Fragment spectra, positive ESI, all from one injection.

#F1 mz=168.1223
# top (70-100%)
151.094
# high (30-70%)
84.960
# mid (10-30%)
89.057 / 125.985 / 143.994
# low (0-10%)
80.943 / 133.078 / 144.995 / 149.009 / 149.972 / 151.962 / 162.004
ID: Composition C6H18NO4+; not identified further. This scan alone may not settle the call. Retention 0.6 min.

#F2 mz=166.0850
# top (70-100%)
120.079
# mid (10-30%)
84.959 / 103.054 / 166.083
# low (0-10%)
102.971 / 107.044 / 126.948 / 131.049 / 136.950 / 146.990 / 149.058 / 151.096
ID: Mass differences fit CH2O2 to 120.079. Low-mass fragments fit 103.054 C8H7+. Retention 0.9 min.

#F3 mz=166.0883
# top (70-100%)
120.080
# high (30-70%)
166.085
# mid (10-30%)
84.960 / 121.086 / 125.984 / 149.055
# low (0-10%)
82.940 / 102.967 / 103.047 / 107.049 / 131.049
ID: Composition C9H12NO2+; not identified further. Retention 0.9 min.
Peak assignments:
107.049: C7H7O+ (C2H5NO lost)
120.080: C8H10N+ (CH2O2 lost)
131.049: C9H7O+ (H2O + NH3 lost)
166.085: C9H12NO2+ (precursor)
Possible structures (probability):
Cinnamic acid, O=C(O)C=Cc1ccccc1 as [M+NH4]+, p=0.23
Phenylalanine, NC(Cc1ccccc1)C(=O)O as [M+H]+, p=0.04
none of these, p=0.73

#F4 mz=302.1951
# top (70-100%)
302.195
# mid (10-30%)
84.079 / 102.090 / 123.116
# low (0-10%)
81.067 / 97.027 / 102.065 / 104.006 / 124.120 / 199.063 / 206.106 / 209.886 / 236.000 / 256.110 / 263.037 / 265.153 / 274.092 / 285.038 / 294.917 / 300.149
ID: Composition C15H28NO5+; not identified further. This scan alone may not settle the call. Retention 2.0 min.

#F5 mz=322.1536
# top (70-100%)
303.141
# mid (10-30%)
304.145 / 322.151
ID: Best ion formula, uncertain: C19H20N3O2+. This scan alone may not settle the call. Retention 2.2 min.

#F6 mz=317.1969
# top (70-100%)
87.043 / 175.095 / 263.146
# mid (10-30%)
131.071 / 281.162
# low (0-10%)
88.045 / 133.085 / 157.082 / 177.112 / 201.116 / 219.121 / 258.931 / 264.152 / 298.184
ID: Low-mass fragments fit 131.071 C6H11O3+, 87.043 C4H7O2+. Retention 2.2 min.

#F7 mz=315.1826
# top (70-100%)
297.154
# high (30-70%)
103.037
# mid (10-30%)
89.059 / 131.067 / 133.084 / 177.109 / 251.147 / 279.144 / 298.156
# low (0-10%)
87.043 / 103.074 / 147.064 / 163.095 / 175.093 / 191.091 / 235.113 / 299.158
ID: Probably not a sample metabolite as such: magnesium adduct ion, MgC15H31O3S+. Retention 2.3 min.

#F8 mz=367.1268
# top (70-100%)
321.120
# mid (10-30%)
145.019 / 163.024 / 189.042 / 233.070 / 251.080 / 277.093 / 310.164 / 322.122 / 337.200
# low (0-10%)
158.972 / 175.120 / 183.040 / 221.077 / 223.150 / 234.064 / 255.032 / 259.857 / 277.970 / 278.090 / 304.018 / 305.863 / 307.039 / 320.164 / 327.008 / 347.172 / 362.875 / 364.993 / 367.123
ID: Best ion formula, uncertain: C20H19N2O5+. This scan alone may not settle the call. Retention 2.3 min.

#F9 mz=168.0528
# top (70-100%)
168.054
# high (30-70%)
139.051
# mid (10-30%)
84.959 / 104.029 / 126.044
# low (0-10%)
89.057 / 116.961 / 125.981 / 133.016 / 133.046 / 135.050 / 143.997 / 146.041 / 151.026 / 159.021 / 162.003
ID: Mass differences fit NH3 to 151.026, H2O + NH3 to 133.016. Retention 2.3 min.

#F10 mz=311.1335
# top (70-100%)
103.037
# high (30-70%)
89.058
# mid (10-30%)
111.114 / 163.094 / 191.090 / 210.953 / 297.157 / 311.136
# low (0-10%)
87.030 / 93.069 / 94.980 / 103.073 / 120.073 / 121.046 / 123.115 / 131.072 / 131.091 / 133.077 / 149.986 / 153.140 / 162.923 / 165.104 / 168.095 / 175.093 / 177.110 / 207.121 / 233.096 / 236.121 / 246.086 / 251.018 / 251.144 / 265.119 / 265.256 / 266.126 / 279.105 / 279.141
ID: Best ion formula, uncertain: C12H23O9+. Some main peaks are unassigned, so the spectrum may be mixed. Retention 2.4 min.

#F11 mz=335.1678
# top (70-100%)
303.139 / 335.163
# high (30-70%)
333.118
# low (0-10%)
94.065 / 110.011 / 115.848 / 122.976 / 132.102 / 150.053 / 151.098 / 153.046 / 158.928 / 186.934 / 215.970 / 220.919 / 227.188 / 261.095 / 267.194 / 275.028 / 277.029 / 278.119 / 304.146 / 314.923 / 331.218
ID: Low-mass fragments fit 132.102 C6H14NO2+, 94.065 C6H8N+. Retention 2.4 min.

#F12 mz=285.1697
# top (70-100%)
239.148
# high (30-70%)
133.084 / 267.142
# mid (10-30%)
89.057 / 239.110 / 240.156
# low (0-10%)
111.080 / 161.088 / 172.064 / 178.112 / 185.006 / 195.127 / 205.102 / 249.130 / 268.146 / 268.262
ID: Best ion formula, uncertain: C15H25O5+. The call may need more than this one scan. Some main peaks are unassigned, so the spectrum may be mixed. Retention 2.4 min.

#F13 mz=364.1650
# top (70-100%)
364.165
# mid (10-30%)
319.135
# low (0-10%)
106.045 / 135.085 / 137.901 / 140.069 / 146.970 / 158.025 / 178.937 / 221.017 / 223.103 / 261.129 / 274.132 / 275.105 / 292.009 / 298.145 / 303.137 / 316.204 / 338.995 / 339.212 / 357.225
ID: Best ion formula, uncertain: C21H22N3O3+. This scan alone may not settle the call. Retention 2.5 min.

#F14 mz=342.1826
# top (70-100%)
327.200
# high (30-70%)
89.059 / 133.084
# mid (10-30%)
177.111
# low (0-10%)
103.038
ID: Probably not a sample metabolite as such: magnesium adduct ion, MgC18H28N3S+. Retention 2.5 min.

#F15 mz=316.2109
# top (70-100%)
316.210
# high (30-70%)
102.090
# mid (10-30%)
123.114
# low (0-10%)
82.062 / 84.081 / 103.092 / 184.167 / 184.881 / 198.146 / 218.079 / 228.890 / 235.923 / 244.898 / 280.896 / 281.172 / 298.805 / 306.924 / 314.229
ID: Composition C16H30NO5+; not identified further. This scan alone may not settle the call. Retention 2.5 min.

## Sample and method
Organism or sample type: Homo sapiens
Instrument: maXis
Study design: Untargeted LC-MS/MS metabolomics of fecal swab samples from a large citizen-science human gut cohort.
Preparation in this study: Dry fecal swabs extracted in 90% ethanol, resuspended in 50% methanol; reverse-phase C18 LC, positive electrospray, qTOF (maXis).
Clinical group: unhealthy (not otherwise specified)
Material: feces
Extract: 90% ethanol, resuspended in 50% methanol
Study: AmericanGut3K dataset
